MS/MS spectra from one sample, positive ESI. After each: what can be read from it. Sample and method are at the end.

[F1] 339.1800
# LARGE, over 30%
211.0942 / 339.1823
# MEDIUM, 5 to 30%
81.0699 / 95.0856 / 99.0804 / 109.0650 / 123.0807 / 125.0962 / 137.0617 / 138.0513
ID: By mass alone: 95.0856 C7H11+, 81.0699 C6H9+. Formula: undetermined. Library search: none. tR 4.6 min.

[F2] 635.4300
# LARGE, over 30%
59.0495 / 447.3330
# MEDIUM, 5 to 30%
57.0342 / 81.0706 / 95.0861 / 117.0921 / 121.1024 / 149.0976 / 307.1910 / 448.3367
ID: By mass alone: 117.0921 C6H13O2+, 95.0861 C7H11+, 81.0706 C6H9+, 59.0495 C3H7O+, 57.0342 C3H5O+. Formula: undetermined. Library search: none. tR 5.8 min.

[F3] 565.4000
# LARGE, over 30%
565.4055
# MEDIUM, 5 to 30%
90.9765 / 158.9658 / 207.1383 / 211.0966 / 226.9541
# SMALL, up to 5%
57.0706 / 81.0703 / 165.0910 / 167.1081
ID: By mass alone: 81.0703 C6H9+, 57.0706 C4H9+. Formula: undetermined. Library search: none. tR 5.9 min.

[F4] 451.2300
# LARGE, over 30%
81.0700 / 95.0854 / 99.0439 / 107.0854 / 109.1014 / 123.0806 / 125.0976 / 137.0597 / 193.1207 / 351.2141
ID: By mass alone: 109.1014 C8H13+, 107.0854 C8H11+, 95.0854 C7H11+, 81.0700 C6H9+. Formula: undetermined. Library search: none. tR 4.1 min.

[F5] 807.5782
# LARGE, over 30%
227.1275 [C12H19O4+] / 415.2816
# MEDIUM, 5 to 30%
81.0707 [C6H9+] / 93.0700 [C7H9+] / 97.1010 [C7H13+] / 107.0855 [C8H11+] / 109.1012 [C8H13+] / 125.0962 / 189.1118 [C9H17O4+] / 416.2850
ID: Ion formula probably C48H80NaO8+. Another ion of the same compound would help confirm this. Confidence 0.69. tR 4.9 min.

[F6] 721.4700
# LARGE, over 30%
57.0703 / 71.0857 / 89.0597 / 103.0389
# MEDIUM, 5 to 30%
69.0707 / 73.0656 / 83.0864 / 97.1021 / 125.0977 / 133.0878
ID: By mass alone: 103.0389 C4H7O3+, 97.1021 C7H13+, 89.0597 C4H9O2+, 83.0864 C6H11+, 73.0656 C4H9O+, 71.0857 C5H11+, 69.0707 C5H9+, 57.0703 C4H9+. Formula: undetermined. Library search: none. tR 5.7 min.

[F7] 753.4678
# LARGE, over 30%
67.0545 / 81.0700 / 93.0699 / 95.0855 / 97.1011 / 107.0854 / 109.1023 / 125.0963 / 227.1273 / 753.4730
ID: By mass alone: 109.1023 C8H13+, 107.0854 C8H11+, 97.1011 C7H13+, 95.0855 C7H11+, 93.0699 C7H9+, 81.0700 C6H9+, 67.0545 C5H7+. Formula: undetermined. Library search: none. tR 5.4 min.

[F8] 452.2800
# LARGE, over 30%
311.2571 [C19H35O3+ loss of C2H8NO4P] / 357.2786
# MEDIUM, 5 to 30%
62.0604 [C2H8NO+] / 81.0699 [C6H9+] / 95.0855 [C7H11+] / 109.1012 [C8H13+] / 121.1011 [C9H13+] / 135.1169 [C10H15+] / 312.2602 / 358.2823
ID: Tentatively the lipid LPE 16:1 (C21H42NO7P, [M+H]+). Confidence 0.57. tR 4.9 min.

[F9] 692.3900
# LARGE, over 30%
81.0706 [C6H9+] / 125.0960 / 189.1147 [C12H15NO+•] / 227.1274 [C12H19O4+]
# MEDIUM, 5 to 30%
67.0549 [C5H7+] / 83.0863 [C6H11+] / 95.0862 [C7H11+] / 97.1019 [C7H13+] / 107.0866 [C8H11+] / 123.0813
ID: Ion formula probably C33H58NO14+. Confidence 0.83. tR 4.3 min.

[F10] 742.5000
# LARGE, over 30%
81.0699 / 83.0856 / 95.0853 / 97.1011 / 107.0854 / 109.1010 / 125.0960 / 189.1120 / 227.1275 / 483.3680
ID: By mass alone: 109.1010 C8H13+, 107.0854 C8H11+, 97.1011 C7H13+, 95.0853 C7H11+, 83.0856 C6H11+, 81.0699 C6H9+. Tentative formulas, best first: C40H73NO9P+ 0.32. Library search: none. tR 5.6 min.

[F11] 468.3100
# LARGE, over 30%
58.0655 [C3H8N+] / 313.2725 [C19H37O3+ loss of C3H10NO4P]
# MEDIUM, 5 to 30%
57.0703 [C4H9+] / 71.0857 [C5H11+] / 76.0758 [C3H10NO+] / 81.0699 [C6H9+] / 95.0855 [C7H11+] / 109.1011 [C8H13+] / 297.2413 [C18H33O3+ loss of C4H14NO4P] / 314.2757
ID: Ion formula probably C22H47NO7P+. This scan alone may not settle the call. Confidence 0.82. tR 5.1 min.

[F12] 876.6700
# LARGE, over 30%
89.0597 [C4H9O2+] / 133.0858 [C6H13O3+]
# MEDIUM, 5 to 30%
57.0704 [C4H9+] / 71.0857 [C5H11+] / 81.0704 [C6H9+] / 85.1020 [C6H13+] / 87.0444 [C4H7O2+] / 117.0921 [C6H13O2+] / 177.1147 [C11H15NO+•] / 447.3527
ID: Tentatively CCCCCCCCCCCCCCCCOCCOCCOCCOCCOCCOCCOCCOCCOCCOCCOCCOCCOCCOCCO or a related isomer (C44H90O15, [M+NH4]+). Likely class: Organooxygen compounds. Confidence 0.59. tR 5.8 min.
Chance of each structure for C44H90O15 [M+NH4]+: CCCCCCCCCCCCCCCCOCCOCCOCCOCCOCCOCCOCCOCCOCCOCCOCCOCCOCCOCCO: 0.59; none of these: 0.41

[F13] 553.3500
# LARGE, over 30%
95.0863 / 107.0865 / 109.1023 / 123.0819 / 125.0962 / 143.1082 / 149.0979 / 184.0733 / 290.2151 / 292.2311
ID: By mass alone: 109.1023 C8H13+, 107.0865 C8H11+, 95.0863 C7H11+. Formula: undetermined. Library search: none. tR 4.0 min.

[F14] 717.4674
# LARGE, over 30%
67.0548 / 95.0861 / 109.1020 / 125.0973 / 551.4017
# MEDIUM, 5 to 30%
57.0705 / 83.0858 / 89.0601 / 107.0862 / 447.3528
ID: By mass alone: 109.1020 C8H13+, 107.0862 C8H11+, 95.0861 C7H11+, 89.0601 C4H9O2+, 83.0858 C6H11+, 67.0548 C5H7+, 57.0705 C4H9+. Formula: undetermined. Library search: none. tR 5.8 min.

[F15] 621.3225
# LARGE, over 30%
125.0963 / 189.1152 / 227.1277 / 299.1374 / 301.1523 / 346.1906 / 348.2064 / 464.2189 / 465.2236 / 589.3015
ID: Formula: undetermined. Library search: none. tR 4.0 min.

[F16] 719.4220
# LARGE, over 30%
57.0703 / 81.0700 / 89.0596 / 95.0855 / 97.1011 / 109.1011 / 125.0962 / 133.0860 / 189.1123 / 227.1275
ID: By mass alone: 109.1011 C8H13+, 97.1011 C7H13+, 95.0855 C7H11+, 89.0596 C4H9O2+, 81.0700 C6H9+, 57.0703 C4H9+. Tentative formulas, best first: C36H63O14+ 0.23. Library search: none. tR 5.5 min.

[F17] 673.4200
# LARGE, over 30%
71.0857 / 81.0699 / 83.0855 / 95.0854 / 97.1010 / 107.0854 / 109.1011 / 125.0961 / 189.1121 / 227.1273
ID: By mass alone: 109.1011 C8H13+, 107.0854 C8H11+, 97.1010 C7H13+, 95.0854 C7H11+, 83.0855 C6H11+, 81.0699 C6H9+, 71.0857 C5H11+. Formula: undetermined. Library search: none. tR 5.4 min.

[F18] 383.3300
# LARGE, over 30%
71.0493 [C4H7O+] / 72.0809 [C4H10N+] / 81.0700 [C6H9+] / 95.0854 [C7H11+] / 99.0439 [C5H7O2+] / 107.0854 [C8H11+] / 125.0961 / 305.0796 / 349.2060 / 365.3164 [C22H41N2O2+ loss of H2O]
ID: Likely formula C22H42N2O3 ([M+H]+, ion C22H43N2O3+). Confidence 0.74. tR 3.8 min.

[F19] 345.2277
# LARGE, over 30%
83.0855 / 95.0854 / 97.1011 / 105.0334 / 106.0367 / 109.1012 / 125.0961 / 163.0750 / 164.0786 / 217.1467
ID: By mass alone: 109.1012 C8H13+, 97.1011 C7H13+, 95.0854 C7H11+, 83.0855 C6H11+. Formula: undetermined. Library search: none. tR 5.2 min.

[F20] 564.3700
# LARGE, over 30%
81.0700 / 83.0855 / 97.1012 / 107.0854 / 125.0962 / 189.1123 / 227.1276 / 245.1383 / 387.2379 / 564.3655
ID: By mass alone: 107.0854 C8H11+, 97.1012 C7H13+, 83.0855 C6H11+, 81.0700 C6H9+. Formula: undetermined. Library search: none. tR 4.7 min.

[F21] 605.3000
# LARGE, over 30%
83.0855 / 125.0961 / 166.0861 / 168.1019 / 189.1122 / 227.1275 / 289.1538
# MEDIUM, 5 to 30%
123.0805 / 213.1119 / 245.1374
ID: By mass alone: 83.0855 C6H11+. Formula: undetermined. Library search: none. tR 4.1 min.

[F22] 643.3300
# LARGE, over 30%
83.0855 [C6H11+] / 97.1012 [C7H13+] / 125.0961 / 189.1122 [C9H17O4+] / 227.1276 [C12H19O4+]
# MEDIUM, 5 to 30%
107.0855 [C8H11+] / 111.0804 [C7H11O+] / 119.0856 [C9H11+] / 213.1116 [C11H17O4+] / 228.1311
ID: Ion formula probably C30H52NaO13+. Another ion of the same compound would help confirm this. Confidence 0.72. tR 4.8 min.

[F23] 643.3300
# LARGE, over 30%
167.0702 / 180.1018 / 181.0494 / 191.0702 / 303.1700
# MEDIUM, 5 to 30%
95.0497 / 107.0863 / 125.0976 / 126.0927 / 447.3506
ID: By mass alone: 107.0863 C8H11+, 95.0497 C6H7O+. Formula: undetermined. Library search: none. tR 3.8 min.

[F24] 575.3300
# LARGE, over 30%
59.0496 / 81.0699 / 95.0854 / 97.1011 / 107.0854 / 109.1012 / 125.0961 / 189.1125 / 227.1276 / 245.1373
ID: By mass alone: 109.1012 C8H13+, 107.0854 C8H11+, 97.1011 C7H13+, 95.0854 C7H11+, 81.0699 C6H9+, 59.0496 C3H7O+. Formula: undetermined. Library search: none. tR 4.8 min.

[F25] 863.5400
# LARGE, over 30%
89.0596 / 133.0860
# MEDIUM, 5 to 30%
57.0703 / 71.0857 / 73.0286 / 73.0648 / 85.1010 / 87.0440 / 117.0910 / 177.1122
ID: By mass alone: 89.0596 C4H9O2+, 87.0440 C4H7O2+, 85.1010 C6H13+, 73.0286 C3H5O2+, 71.0857 C5H11+, 57.0703 C4H9+. Formula: undetermined. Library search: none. tR 5.6 min.

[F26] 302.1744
# LARGE, over 30%
123.0440 [C7H7O2+ loss of C11H17NO] / 243.1487 / 302.1747 [C18H24NO3+ (precursor)]
# MEDIUM, 5 to 30%
86.0964 [C5H12N+] / 112.0757 [C6H10NO+ loss of C12H14O2] / 137.0598 [C8H9O2+ loss of C10H15NO] / 166.0862 [C9H12NO2+ loss of C9H12O] / 179.1304 [C11H17NO+•] / 244.1521 / 287.1383
ID: Likely formula C18H23NO3 ([M+H]+, ion C18H24NO3+). Confidence 0.84. tR 3.9 min.
Chance of each structure for C18H23NO3 [M+H]+: O=C(C=CC=CCCc1ccc(O)c(O)c1)N1CCCCC1 (in silico): 0.17; none of these: 0.83

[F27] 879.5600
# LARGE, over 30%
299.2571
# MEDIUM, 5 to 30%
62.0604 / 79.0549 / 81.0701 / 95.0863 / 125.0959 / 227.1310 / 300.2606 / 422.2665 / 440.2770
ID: By mass alone: 95.0863 C7H11+, 81.0701 C6H9+, 79.0549 C6H7+, 62.0604 C2H8NO+. Formula: undetermined. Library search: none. tR 5.0 min.

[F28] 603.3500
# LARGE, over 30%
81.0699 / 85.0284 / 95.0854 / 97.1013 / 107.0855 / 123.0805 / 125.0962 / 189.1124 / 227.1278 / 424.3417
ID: By mass alone: 107.0855 C8H11+, 97.1013 C7H13+, 95.0854 C7H11+, 85.0284 C4H5O2+, 81.0699 C6H9+. Formula: undetermined. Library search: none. tR 4.6 min.

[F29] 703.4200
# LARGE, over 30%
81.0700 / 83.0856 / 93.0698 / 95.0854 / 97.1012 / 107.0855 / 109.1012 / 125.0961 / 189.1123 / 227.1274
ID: By mass alone: 109.1012 C8H13+, 107.0855 C8H11+, 97.1012 C7H13+, 95.0854 C7H11+, 93.0698 C7H9+, 83.0856 C6H11+, 81.0700 C6H9+. Tentative formulas, best first: C43H59O8+ 0.20. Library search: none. tR 5.1 min.

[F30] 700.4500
# LARGE, over 30%
81.0699 [C6H9+] / 89.0596 / 93.0698 [C7H9+] / 95.0853 [C7H11+] / 97.1011 [C7H13+] / 107.0854 [C8H11+] / 109.1013 [C8H13+] / 125.0961 / 189.1145 [C12H15NO+•] / 227.1275 [C12H19O4+]
ID: Ion formula probably C35H68NNaO9P+. Likely class: Glycerophospholipids. Another ion of the same compound would help confirm this. Confidence 0.83. tR 5.2 min.

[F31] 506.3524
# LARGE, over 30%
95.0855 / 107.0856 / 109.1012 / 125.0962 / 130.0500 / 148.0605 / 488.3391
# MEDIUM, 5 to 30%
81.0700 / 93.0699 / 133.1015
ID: By mass alone: 133.1015 C10H13+, 130.0500 C5H8NO3+, 109.1012 C8H13+, 107.0856 C8H11+, 95.0855 C7H11+, 93.0699 C7H9+, 81.0700 C6H9+. Formula: undetermined. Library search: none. tR 4.9 min.

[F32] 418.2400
# LARGE, over 30%
95.0854 [C7H11+] / 107.0866 [C8H11+] / 125.0961 / 167.1065 [C10H15O2+] / 227.1274 [C12H19O4+ loss of C6H18NNaO4]
# MEDIUM, 5 to 30%
97.1011 [C7H13+] / 189.1120 [C9H17O4+] / 213.1120 [C11H17O4+] / 245.1376 / 385.2217
ID: Ion formula probably C18H37NNaO8+. Another ion of the same compound would help confirm this. Confidence 0.68. tR 3.9 min.

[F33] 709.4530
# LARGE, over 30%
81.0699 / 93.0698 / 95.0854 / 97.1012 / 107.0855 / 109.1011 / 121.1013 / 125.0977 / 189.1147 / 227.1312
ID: By mass alone: 121.1013 C9H13+, 109.1011 C8H13+, 107.0855 C8H11+, 97.1012 C7H13+, 95.0854 C7H11+, 93.0698 C7H9+, 81.0699 C6H9+. Formula: undetermined. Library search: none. tR 5.5 min.

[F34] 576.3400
# LARGE, over 30%
59.0495 [C3H7O+] / 83.0856 [C6H11+] / 95.0856 [C7H11+] / 97.1012 [C7H13+] / 125.0962 / 189.1125 [C9H17O4+] / 213.1121 [C11H17O4+] / 227.1278 [C12H19O4+] / 245.1380 [C12H21O5+]
# MEDIUM, 5 to 30%
111.0807 [C7H11O+]
ID: Ion formula probably C28H50NO11+. Confidence 0.56. tR 4.6 min.

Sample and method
Organism or sample type: Homo sapiens
Mass spectrometer: Q Exactive
Preparation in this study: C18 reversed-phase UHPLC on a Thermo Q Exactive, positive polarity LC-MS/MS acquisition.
Sample metadata: method: C18 RP-UHPLC, positive mode, Q Exactive; material: feces
Study: ONR HumanStudy
Accession: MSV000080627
